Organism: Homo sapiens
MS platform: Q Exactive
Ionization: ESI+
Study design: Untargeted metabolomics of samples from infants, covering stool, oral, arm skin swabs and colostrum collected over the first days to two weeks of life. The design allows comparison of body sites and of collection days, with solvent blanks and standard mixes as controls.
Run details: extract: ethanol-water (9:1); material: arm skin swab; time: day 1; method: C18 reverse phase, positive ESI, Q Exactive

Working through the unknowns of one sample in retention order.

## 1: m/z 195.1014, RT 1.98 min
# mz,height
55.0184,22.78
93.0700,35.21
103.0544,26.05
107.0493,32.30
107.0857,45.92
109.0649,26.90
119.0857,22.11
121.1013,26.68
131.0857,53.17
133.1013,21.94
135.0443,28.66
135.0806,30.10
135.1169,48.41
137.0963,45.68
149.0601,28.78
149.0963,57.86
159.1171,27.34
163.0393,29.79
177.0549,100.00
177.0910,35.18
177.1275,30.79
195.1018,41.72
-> The ion is C11H15O3+.
Annotated peaks: 55.0184 C3H3O+; 93.0700 C7H9+; 103.0544 C8H7+ (loss of C3H8O3); 107.0493 C7H7O+ (loss of C4H8O2); 107.0857 C8H11+ (loss of C3H4O3); 109.0649 C7H9O+ (loss of C4H6O2); 119.0857 C9H11+ (loss of C2H4O3); 121.1013 C9H13+ (loss of C2H2O3); 131.0857 C10H11+ (loss of CH2O2 + H2O); 133.1013 C10H13+ (loss of CH2O3); 135.0443 C8H7O2+ (loss of C3H8O); 135.0806 C9H11O+ (loss of C2H4O2); 137.0963 C9H13O+ (loss of C2H2O2); 149.0601 C9H9O2+ (loss of C2H6O); 149.0963 C10H13O+ (loss of CH2O2); 177.0910 C11H13O2+ (loss of H2O); 195.1018 C11H15O3+ (precursor)

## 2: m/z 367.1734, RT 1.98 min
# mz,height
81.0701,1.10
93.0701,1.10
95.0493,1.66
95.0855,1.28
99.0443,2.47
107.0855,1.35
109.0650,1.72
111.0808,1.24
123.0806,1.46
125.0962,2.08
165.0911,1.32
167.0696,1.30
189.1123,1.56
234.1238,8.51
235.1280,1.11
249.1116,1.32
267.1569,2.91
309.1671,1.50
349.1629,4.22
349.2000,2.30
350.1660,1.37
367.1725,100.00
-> Best ion formula, uncertain: C17H28NaO7+. A better scan would help confirm this.
Annotated peaks: 81.0701 C6H9+; 93.0701 C7H9+; 95.0493 C6H7O+; 95.0855 C7H11+; 99.0443 C5H7O2+; 107.0855 C8H11+; 109.0650 C7H9O+; 111.0808 C7H11O+; 123.0806 C8H11O+; 125.0962 C8H13O+; 165.0911 C10H13O2+; 167.0696 C9H11O3+; 189.1123 C9H17O4+; 249.1116 C14H17O4+; 267.1569 C13H24NaO4+; 309.1671 C15H26NaO5+ (loss of C2H2O2); 349.1629 C17H26NaO6+ (loss of H2O); 367.1725 C17H28NaO7+ (precursor)

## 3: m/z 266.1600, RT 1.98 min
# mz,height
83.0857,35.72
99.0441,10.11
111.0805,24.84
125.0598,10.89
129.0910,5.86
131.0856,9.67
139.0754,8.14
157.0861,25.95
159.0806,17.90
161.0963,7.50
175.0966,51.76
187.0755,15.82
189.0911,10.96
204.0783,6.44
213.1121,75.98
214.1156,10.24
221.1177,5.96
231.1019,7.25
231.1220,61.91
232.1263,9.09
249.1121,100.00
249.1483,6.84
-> The ion is C11H24NO6+. Class: Hydroxy acids and derivatives.
Annotated peaks: 83.0857 C6H11+; 99.0441 C5H7O2+; 111.0805 C7H11O+; 125.0598 C7H9O2+; 129.0910 C7H13O2+; 131.0856 C10H11+; 139.0754 C8H11O2+; 157.0861 C8H13O3+; 175.0966 C8H15O4+ (loss of C3H9NO2); 213.1121 C11H17O4+ (loss of 2 H2O + NH3); 231.1220 C11H19O5+ (loss of H2O + NH3)

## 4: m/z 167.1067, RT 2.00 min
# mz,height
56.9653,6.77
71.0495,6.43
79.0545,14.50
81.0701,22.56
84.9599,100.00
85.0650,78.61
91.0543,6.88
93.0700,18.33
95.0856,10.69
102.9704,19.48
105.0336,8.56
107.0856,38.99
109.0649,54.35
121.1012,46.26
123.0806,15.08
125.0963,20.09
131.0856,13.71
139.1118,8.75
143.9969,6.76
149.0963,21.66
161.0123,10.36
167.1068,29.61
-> Ion C10H15O2+, likely [M+H]+ of C10H14O2; structure open.
Annotated peaks: 71.0495 C4H7O+ (loss of C6H8O); 79.0545 C6H7+ (loss of C4H8O2); 81.0701 C6H9+ (loss of C4H6O2); 85.0650 C5H9O+ (loss of C5H6O); 91.0543 C7H7+ (loss of C3H8O2); 93.0700 C7H9+ (loss of C3H6O2); 95.0856 C7H11+ (loss of C3H4O2); 105.0336 C7H5O+ (loss of C3H10O); 107.0856 C8H11+ (loss of C2H4O2); 109.0649 C7H9O+ (loss of C3H6O); 121.1012 C9H13+ (loss of CH2O2); 123.0806 C8H11O+ (loss of C2H4O); 125.0963 C8H13O+ (loss of C2H2O); 131.0856 C10H11+ (loss of 2 H2O); 139.1118 C9H15O+ (loss of CO); 149.0963 C10H13O+ (loss of H2O); 167.1068 C10H15O2+ (precursor)

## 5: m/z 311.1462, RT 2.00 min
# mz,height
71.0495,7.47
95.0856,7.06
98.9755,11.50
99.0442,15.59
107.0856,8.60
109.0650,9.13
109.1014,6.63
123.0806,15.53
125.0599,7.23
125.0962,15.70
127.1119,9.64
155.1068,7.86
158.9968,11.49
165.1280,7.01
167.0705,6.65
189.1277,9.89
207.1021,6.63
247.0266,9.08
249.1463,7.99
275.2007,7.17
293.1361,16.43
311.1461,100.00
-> Ion C14H24NaO6+, likely [M+Na]+ of C14H24O6; structure open.
Annotated peaks: 71.0495 C4H7O+; 95.0856 C7H11+; 99.0442 C5H7O2+; 107.0856 C8H11+; 109.0650 C7H9O+; 109.1014 C8H13+; 123.0806 C8H11O+; 125.0599 C7H9O2+; 125.0962 C8H13O+; 127.1119 C8H15O+; 155.1068 C9H15O2+; 165.1280 C11H17O+; 167.0705 C9H11O3+; 189.1277 C13H17O+; 207.1021 C12H15O3+; 249.1463 C13H22NaO3+ (loss of CH2O3); 293.1361 C14H22NaO5+ (loss of H2O); 311.1461 C14H24NaO6+ (precursor)

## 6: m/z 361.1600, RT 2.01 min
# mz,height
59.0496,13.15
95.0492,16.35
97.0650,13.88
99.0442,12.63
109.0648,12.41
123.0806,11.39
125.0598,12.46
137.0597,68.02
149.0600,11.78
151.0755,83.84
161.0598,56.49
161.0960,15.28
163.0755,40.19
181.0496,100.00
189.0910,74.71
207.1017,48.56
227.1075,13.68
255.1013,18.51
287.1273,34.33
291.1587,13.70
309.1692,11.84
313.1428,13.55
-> Small ions: 59.0496 C3H7O+. No confident formula. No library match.

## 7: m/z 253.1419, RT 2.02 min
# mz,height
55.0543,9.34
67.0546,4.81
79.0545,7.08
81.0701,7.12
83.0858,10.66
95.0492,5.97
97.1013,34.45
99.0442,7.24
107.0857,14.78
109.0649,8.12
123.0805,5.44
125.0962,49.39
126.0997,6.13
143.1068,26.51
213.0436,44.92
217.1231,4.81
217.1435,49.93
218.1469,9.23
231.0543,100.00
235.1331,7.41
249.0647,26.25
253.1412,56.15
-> Small ions: 107.0857 C8H11+, 97.1013 C7H13+, 83.0858 C6H11+, 81.0701 C6H9+, 79.0545 C6H7+, 55.0543 C4H7+. No confident formula. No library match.

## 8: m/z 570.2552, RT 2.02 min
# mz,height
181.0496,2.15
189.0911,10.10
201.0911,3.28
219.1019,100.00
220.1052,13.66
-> Tentatively 5'-Methoxyisolariciresinol 3alpha-O-beta-glucopyranoside, COc1cc2c(cc1O)C(c1cc(OC)c(O)c(OC)c1)C(COC1OC(CO)C(O)C(O)C1O)C(CO)C2 or a related isomer (C27H36O12, [M+NH4]+). Class: Lignan glycosides.
Annotated peaks: 189.0911 C12H13O2+; 219.1019 C13H15O3+
Possible structures for C27H36O12 [M+NH4]+ (probability): 5'-Methoxyisolariciresinol 3alpha-O-beta-glucopyranoside, COc1cc2c(cc1O)C(c1cc(OC)c(O)c(OC)c1)C(COC1OC(CO)C(O)C(O)C1O)C(CO)C2 (0.18); Lyoniside, COc1cc(C2c3c(cc(OC)c(O)c3OC)CC(CO)C2COC2OCC(O)C(O)C2O)cc(OC)c1O (0.13); none of these (0.69)
